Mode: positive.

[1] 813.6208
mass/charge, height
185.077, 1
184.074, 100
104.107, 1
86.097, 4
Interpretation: Probably PC 38:3, C46H86NO8P, as [M+H]+. What was isolated is the M+1 isotope of that ion. Estimated probability 0.79. The spectrum may be mixed. Observed at 16.0 min. Energy setting: 27.5.

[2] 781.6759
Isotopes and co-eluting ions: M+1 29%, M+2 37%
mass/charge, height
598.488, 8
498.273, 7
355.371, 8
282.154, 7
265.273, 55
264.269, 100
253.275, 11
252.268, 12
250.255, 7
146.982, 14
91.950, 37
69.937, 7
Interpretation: Probably HexCer 41:1;O2, C47H91NO8, as [M+H-H2O]+. What was isolated is the M+1 isotope of that ion. Estimated probability 0.78. Observed at 16.0 min. Energy setting: 27.5.

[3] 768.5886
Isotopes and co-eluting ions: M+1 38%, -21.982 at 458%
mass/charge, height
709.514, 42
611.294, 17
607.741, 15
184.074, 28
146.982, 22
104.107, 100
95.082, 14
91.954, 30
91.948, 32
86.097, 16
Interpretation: Precursor loses C3H9N to 709.514. Fragment formulas: 709.514 C41H74O7P+, 104.107 C5H14NO+. C44H83NO7P+; most likely C44H82NO7P as [M+H]+. No structure assigned. Class: Glycerophospholipids. Estimated probability 0.77. Observed at 16.0 min. Energy setting: 27.5.

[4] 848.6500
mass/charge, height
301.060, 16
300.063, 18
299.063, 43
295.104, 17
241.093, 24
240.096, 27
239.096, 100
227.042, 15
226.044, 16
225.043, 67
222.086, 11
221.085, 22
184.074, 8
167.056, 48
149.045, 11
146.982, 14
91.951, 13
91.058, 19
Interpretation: Unassigned. The spectrum may be mixed. Observed at 16.1 min. Energy setting: 27.5.

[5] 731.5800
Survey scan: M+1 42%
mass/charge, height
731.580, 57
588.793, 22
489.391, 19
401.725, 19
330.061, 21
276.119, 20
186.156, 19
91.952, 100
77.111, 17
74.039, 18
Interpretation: The ion is C43H80NaO7+. Another ion of the same compound would help confirm this. Some main peaks are unassigned, so the spectrum may be mixed. Observed at 16.1 min. Energy setting: 27.5.

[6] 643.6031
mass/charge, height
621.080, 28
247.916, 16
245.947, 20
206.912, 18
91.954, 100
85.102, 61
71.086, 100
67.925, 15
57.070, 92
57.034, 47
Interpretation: By mass alone: 85.102 C6H13+, 71.086 C5H11+, 57.070 C4H9+. Observed at 16.3 min. Energy setting: 27.5.

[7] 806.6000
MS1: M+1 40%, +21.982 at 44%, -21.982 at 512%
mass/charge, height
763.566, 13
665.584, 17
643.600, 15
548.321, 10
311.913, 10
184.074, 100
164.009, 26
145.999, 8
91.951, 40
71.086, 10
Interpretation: Precursor loses C2H8NO4P to 665.584. By mass alone: 71.086 C5H11+. Observed at 16.3 min. Energy setting: 27.5.

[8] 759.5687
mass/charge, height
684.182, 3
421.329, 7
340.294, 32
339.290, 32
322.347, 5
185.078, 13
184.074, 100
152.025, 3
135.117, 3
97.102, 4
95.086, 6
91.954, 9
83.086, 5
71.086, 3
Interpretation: Tentatively the lipid PC 34:2 (C42H80NO8P, [M+H]+). What was isolated is the M+1 isotope of that ion. Estimated probability 0.61. The spectrum may be mixed. Observed at 16.3 min. Energy setting: 27.5.

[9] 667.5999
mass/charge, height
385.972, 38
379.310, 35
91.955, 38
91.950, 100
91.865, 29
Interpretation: Reads as inorganic or metal-containing ion. Estimated probability 0.65. Observed at 16.4 min. Energy setting: 27.5.

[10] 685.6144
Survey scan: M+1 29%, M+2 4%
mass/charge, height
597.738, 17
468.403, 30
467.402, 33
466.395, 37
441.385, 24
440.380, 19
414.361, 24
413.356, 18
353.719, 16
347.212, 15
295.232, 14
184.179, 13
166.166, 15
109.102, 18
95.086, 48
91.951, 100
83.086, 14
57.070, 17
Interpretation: Best ion formula, uncertain: C41H82NO6+. What was isolated is the M+1 isotope of that ion. Observed at 16.4 min. Energy setting: 27.5.

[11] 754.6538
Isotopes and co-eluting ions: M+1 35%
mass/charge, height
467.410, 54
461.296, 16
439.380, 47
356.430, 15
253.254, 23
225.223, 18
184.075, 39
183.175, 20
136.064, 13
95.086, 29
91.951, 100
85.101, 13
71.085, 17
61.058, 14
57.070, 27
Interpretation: By mass alone: 95.086 C7H11+, 71.085 C5H11+, 57.070 C4H9+. Observed at 16.4 min. Energy setting: 27.5.

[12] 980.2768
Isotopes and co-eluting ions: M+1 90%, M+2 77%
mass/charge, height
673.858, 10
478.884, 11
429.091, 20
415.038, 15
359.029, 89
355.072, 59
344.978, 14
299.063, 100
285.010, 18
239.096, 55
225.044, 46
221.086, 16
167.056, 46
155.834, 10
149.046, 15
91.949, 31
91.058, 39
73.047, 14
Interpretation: Reads as siloxane background ion. Estimated probability 0.95. Observed at 16.5 min. Energy setting: 27.5.

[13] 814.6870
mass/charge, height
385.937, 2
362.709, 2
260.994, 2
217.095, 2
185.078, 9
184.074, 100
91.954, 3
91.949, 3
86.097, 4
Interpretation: Probably SM 42:2;O2, C47H93N2O6P, as [M+H]+. What was isolated is the M+1 isotope of that ion. Estimated probability 0.89. Observed at 16.5 min. Energy setting: 27.5.

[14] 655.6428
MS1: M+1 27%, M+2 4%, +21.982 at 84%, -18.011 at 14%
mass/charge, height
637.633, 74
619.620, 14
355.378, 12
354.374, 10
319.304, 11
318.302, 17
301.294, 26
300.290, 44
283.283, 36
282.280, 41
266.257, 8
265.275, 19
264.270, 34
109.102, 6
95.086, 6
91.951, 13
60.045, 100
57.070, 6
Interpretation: Precursor loses H2O to 637.633, 2 H2O to 619.620. Tentatively the lipid Cer 41:0;O3 (C41H83NO4, [M+H]+). What was isolated is the M+1 isotope of that ion. Estimated probability 0.61. Observed at 16.7 min. Energy setting: 27.5.

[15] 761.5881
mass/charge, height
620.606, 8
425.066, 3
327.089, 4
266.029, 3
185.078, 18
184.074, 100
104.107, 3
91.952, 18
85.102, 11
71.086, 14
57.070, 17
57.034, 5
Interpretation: C42H83NO8P+; most likely C42H82NO8P as [M+H]+. No structure assigned. Class: Glycerophospholipids. What was isolated is the M+1 isotope of that ion. Estimated probability 0.86. The spectrum may be mixed. Observed at 16.7 min. Energy setting: 27.5.

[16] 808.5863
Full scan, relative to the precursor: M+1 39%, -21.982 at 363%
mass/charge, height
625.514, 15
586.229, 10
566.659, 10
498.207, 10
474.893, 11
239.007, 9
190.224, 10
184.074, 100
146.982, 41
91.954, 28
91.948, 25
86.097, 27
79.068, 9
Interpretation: Best ion formula, uncertain: C44H84NNaO8P+. Another ion of the same compound would help confirm this. Estimated probability 0.82. Observed at 16.9 min. Energy setting: 27.5.

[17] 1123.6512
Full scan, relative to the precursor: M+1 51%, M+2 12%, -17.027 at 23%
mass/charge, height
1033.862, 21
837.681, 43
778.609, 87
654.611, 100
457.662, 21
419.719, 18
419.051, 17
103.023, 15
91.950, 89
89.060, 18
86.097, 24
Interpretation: By mass alone: 89.060 C4H9O2+, 86.097 C5H12N+. Observed at 16.9 min. Energy setting: 27.5.

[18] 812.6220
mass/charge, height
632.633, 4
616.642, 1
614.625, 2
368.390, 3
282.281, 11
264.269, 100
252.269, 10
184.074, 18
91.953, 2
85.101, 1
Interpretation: Probably PC 38:3, C46H86NO8P, as [M+H]+. This scan alone may not settle the call. Estimated probability 0.84. The spectrum may be mixed. Observed at 16.9 min. Energy setting: 27.5.

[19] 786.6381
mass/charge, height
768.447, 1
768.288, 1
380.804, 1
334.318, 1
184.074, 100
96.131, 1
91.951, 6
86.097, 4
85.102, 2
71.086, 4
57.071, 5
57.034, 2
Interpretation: Main product ions: 184.074 C5H15NO4P+, 57.071 C4H9+. C45H89NO7P+; most likely C45H88NO7P as [M+H]+. No structure assigned. Estimated probability 0.87. The spectrum may be mixed. Observed at 17.0 min. Energy setting: 27.5.

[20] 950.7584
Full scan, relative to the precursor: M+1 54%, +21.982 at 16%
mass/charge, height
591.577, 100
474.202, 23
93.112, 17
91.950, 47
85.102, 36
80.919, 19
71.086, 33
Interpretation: By mass alone: 85.102 C6H13+, 71.086 C5H11+. Observed at 17.0 min. Energy setting: 27.5.

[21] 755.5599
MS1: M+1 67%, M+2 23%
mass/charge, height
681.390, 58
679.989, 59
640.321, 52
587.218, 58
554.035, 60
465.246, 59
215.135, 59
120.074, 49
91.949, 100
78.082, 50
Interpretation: Best ion formula, uncertain: C45H80KO6+. Another ion of the same compound would help confirm this. Some main peaks are unassigned, so the spectrum may be mixed. Observed at 17.0 min. Energy setting: 27.5.

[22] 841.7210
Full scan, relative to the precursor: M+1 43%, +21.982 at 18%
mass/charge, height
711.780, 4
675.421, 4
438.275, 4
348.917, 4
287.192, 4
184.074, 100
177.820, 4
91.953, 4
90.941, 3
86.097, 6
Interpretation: Fragments: 184.074 C5H15NO4P+, 86.097 C5H12N+. C49H98N2O6P+; most likely C49H97N2O6P as [M+H]+. No structure assigned. Estimated probability 0.71. Observed at 17.0 min. Energy setting: 27.5.

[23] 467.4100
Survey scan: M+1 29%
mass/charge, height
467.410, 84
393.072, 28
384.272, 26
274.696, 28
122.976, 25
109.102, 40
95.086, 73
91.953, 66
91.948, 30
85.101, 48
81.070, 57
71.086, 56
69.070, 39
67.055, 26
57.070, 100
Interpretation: Main product ions: 109.102 C8H13+, 95.086 C7H11+, 85.101 C6H13+, 81.070 C6H9+, 71.086 C5H11+, 57.070 C4H9+. Best ion formula, uncertain: C29H55O4+. May be an in-source fragment. Estimated probability 0.79. Observed at 17.0 min. Energy setting: 27.5.

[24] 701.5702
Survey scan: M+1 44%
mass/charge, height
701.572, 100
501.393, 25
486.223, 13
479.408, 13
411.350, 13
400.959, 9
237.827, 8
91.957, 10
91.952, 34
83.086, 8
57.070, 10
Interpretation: The ion is C42H78NaO6+. Another ion of the same compound would help confirm this. Observed at 17.1 min. Energy setting: 27.5.

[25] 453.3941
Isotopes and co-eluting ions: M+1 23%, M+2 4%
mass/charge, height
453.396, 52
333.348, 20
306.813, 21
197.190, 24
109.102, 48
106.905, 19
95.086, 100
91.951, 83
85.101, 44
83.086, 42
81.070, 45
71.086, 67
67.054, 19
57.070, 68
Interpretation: Fragment formulas: 109.102 C8H13+, 95.086 C7H11+, 85.101 C6H13+, 81.070 C6H9+, 71.086 C5H11+, 57.070 C4H9+. Best ion formula, uncertain: C28H53O4+. Observed at 17.1 min. Energy setting: 27.5.

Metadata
Source: Mus musculus
Mass spectrometer: Thermo Q Exactive Orbitrap
Study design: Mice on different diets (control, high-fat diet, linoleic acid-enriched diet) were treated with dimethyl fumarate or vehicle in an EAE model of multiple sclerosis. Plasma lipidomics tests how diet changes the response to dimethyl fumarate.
Medium: linoleic acid-enriched diet
Treatment: vehicle
Material: blood plasma
Sample: sample source: Plasma
Project: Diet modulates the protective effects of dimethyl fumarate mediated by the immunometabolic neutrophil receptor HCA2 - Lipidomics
